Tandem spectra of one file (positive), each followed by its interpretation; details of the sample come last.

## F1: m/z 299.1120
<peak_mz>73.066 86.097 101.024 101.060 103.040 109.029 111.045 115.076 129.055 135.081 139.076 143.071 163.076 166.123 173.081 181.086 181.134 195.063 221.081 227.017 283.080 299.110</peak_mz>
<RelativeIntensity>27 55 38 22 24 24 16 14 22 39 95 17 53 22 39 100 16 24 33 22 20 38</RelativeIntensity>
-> By mass alone: 103.040 C4H7O3+, 101.060 C5H9O2+, 101.024 C4H5O3+, 86.097 C5H12N+, 73.066 C4H9O+. tR 246 s.

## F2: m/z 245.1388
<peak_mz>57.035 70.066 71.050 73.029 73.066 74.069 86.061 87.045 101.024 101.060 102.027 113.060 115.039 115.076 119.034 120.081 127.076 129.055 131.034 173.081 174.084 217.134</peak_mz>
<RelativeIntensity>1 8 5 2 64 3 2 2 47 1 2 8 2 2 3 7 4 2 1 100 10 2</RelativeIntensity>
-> Best ion formula, uncertain: C12H21O5+. (p = 0.59). tR 247 s.
Fragment ions: 71.050 C4H7O+; 73.066 C4H9O+; 101.024 C4H5O3+; 113.060 C6H9O2+; 173.081 C8H13O4+ (loss of C4H8O)

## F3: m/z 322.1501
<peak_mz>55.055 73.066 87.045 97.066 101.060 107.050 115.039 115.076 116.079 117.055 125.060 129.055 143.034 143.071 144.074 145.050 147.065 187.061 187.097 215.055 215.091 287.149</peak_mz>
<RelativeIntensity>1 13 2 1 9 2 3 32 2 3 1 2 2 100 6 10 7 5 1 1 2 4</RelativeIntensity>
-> Best ion formula, uncertain: C13H24NO8+. (p = 0.55). tR 250 s.
Fragment ions: 73.066 C4H9O+; 101.060 C5H9O2+; 115.076 C6H11O2+; 145.050 C6H9O4+; 147.065 C6H11O4+; 187.061 C8H11O5+

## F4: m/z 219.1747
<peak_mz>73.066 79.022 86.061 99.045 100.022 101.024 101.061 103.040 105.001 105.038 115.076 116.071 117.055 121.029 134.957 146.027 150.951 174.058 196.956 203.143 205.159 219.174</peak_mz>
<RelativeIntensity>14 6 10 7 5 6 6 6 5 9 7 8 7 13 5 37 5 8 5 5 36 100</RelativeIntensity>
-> Best ion formula, uncertain: C15H23O+. A better scan would help confirm this. tR 249 s.

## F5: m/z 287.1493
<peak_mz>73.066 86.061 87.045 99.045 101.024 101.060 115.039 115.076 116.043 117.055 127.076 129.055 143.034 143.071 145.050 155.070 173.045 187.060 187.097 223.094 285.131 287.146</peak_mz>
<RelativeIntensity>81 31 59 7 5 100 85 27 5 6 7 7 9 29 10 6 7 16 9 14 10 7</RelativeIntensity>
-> Best ion formula, uncertain: C14H23O6+. The call may need more than this one scan. (p = 0.63). tR 247 s.
Chance of each structure for C14H22O6 [M+H]+: C=C(C)C(=O)OCCOCCOCCOC(=O)C(=C)C, p=0.35; none of these, p=0.65
Fragment ions: 73.066 C4H9O+; 87.045 C4H7O2+; 99.045 C5H7O2+; 101.024 C4H5O3+; 101.060 C5H9O2+; 115.039 C5H7O3+; 115.076 C6H11O2+; 117.055 C5H9O3+; 127.076 C7H11O2+; 129.055 C6H9O3+; 143.034 C6H7O4+; 145.050 C6H9O4+; 155.070 C8H11O3+; 173.045 C7H9O5+; 187.060 C8H11O5+; 187.097 C9H15O4+

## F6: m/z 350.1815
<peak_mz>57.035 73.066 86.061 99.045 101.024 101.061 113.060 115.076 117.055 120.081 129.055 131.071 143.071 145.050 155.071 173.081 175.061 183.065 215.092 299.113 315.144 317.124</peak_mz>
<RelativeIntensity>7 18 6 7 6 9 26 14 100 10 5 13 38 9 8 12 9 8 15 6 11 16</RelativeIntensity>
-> Formula candidates: C15H28NO8+ (score 0.59, explains 91%). If C15H28NO8+: fragment formulas: 315.144 C15H23O7+, 215.092 C10H15O5+, 183.065 C9H11O4+, 175.061 C7H11O5+, 173.081 C8H13O4+, 155.071 C8H11O3+, 145.050 C6H9O4+, 131.071 C6H11O3+, 129.055 C6H9O3+, 117.055 C5H9O3+, 115.076 C6H11O2+, 113.060 C6H9O2+, 101.061 C5H9O2+, 101.024 C4H5O3+, 99.045 C5H7O2+, 73.066 C4H9O+, 57.035 C3H5O+. tR 245 s.

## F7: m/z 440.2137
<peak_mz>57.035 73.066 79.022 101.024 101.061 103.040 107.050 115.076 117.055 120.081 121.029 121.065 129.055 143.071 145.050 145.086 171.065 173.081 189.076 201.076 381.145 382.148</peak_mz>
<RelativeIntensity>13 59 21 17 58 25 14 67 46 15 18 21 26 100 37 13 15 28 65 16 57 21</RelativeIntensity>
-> By mass alone: 120.081 C8H10N+, 117.055 C5H9O3+, 107.050 C7H7O+, 103.040 C4H7O3+, 101.061 C5H9O2+, 101.024 C4H5O3+, 73.066 C4H9O+, 57.035 C3H5O+. Formula candidates: C19H38NO6S2+ (score 0.40, explains 93%). tR 248 s.

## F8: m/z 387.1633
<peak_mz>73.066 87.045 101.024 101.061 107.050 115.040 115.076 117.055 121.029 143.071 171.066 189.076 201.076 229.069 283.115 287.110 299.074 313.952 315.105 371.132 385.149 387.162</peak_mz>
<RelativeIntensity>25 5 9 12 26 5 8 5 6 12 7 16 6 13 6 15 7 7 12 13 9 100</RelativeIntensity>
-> By mass alone: 117.055 C5H9O3+, 115.040 C5H7O3+, 101.061 C5H9O2+, 101.024 C4H5O3+, 87.045 C4H7O2+, 73.066 C4H9O+. tR 248 s.

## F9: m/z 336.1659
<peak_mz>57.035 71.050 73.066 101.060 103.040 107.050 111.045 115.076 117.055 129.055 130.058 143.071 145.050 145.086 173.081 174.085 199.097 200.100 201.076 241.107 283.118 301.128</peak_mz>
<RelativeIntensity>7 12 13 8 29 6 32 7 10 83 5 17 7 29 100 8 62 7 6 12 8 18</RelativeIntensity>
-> Formula candidates: C14H26NO8+ (score 0.78, explains 94%). If right, neutral C14H22O8, [M+NH4]+. If C14H26NO8+: peaks explained: 301.128 C14H21O7+, 283.118 C14H19O6+, 241.107 C12H17O5+, 201.076 C9H13O5+, 199.097 C10H15O4+, 173.081 C8H13O4+, 145.086 C7H13O3+, 145.050 C6H9O4+, 129.055 C6H9O3+, 117.055 C5H9O3+, 115.076 C6H11O2+, 111.045 C6H7O2+, 107.050 C7H7O+, 103.040 C4H7O3+, 101.060 C5H9O2+, 73.066 C4H9O+, 71.050 C4H7O+, 57.035 C3H5O+. tR 247 s.

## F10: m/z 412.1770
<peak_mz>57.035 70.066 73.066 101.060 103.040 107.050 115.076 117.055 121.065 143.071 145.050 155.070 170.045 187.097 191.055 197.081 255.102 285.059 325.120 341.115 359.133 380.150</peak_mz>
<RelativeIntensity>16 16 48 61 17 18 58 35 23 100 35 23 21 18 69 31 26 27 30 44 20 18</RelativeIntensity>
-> By mass alone: 117.055 C5H9O3+, 107.050 C7H7O+, 103.040 C4H7O3+, 101.060 C5H9O2+, 73.066 C4H9O+, 70.066 C4H8N+, 57.035 C3H5O+. tR 254 s.

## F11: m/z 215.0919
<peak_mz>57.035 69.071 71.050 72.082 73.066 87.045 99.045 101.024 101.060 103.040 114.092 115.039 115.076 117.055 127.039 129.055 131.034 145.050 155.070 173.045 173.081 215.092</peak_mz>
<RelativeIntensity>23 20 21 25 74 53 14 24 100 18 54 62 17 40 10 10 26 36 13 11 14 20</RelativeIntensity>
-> Best ion formula, uncertain: C10H15O5+. A better scan would help confirm this. (p = 0.82). tR 248 s.
Fragment ions: 57.035 C3H5O+; 69.071 C5H9+; 71.050 C4H7O+; 73.066 C4H9O+; 87.045 C4H7O2+; 99.045 C5H7O2+; 101.024 C4H5O3+; 101.060 C5H9O2+; 103.040 C4H7O3+; 115.039 C5H7O3+; 115.076 C6H11O2+; 117.055 C5H9O3+ (loss of C5H6O2); 127.039 C6H7O3+ (loss of C4H8O2); 129.055 C6H9O3+ (loss of C4H6O2); 131.034 C5H7O4+ (loss of C5H8O); 145.050 C6H9O4+ (loss of C4H6O); 155.070 C8H11O3+ (loss of C2H4O2); 173.045 C7H9O5+ (loss of C3H6); 173.081 C8H13O4+ (loss of C2H2O); 215.092 C10H15O5+ precursor

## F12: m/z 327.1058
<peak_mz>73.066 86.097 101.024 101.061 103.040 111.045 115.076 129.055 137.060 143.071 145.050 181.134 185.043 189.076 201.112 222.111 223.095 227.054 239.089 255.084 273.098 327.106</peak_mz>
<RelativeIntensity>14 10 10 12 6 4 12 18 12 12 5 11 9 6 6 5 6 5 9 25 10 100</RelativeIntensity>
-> By mass alone: 111.045 C6H7O2+, 103.040 C4H7O3+, 101.061 C5H9O2+, 101.024 C4H5O3+, 86.097 C5H12N+, 73.066 C4H9O+. tR 246 s.

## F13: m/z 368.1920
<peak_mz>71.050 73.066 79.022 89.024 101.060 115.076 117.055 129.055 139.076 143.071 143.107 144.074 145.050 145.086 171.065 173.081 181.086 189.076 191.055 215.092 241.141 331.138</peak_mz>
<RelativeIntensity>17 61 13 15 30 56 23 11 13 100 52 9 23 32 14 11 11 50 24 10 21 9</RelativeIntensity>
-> Formula candidates: C15H30NO9+ (score 0.65, explains 89%). If C15H30NO9+: assigned ions: 191.055 C7H11O6+, 189.076 C8H13O5+, 181.086 C10H13O3+, 173.081 C8H13O4+, 171.065 C8H11O4+, 145.086 C7H13O3+, 145.050 C6H9O4+, 143.107 C8H15O2+, 139.076 C8H11O2+, 129.055 C6H9O3+, 117.055 C5H9O3+, 115.076 C6H11O2+, 101.060 C5H9O2+, 89.024 C3H5O3+, 73.066 C4H9O+, 71.050 C4H7O+. tR 250 s.

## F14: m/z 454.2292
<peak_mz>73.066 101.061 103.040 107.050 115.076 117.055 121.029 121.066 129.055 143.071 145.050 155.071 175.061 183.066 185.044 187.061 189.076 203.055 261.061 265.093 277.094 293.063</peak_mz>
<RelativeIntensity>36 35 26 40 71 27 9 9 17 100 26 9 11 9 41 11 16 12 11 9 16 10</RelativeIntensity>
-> By mass alone: 121.066 C8H9O+, 117.055 C5H9O3+, 107.050 C7H7O+, 103.040 C4H7O3+, 101.061 C5H9O2+, 73.066 C4H9O+. tR 247 s.

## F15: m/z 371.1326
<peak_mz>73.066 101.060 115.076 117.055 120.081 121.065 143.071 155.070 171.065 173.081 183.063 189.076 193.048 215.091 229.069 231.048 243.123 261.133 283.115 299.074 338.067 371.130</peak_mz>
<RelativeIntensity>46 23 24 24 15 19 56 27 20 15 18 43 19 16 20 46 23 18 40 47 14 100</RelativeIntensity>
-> By mass alone: 120.081 C8H10N+, 117.055 C5H9O3+, 101.060 C5H9O2+, 73.066 C4H9O+. tR 248 s.

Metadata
Organism: Fusarium fujikuroi
Acquired on: Q Exactive
Study design: Fusarium fujikuroi was grown in high- or low-nitrogen ICI medium, with or without conditioned medium from Ralstonia solanacearum GMI1000 or its ralsolamycin-deficient ΔrmyA mutant. The study asks how the bacterial lipopeptide ralsolamycin changes fungal secondary metabolite production.
Sample: treatment: conditioned medium of R. solanacearum ΔrmyA mutant (no ralsolamycin); material: culture extract; medium: high-nitrogen ICI medium (60 mM NH4NO3)
Data set: Fusarium
Tags: Co-Culture 10% ICI 100% ICI
MassIVE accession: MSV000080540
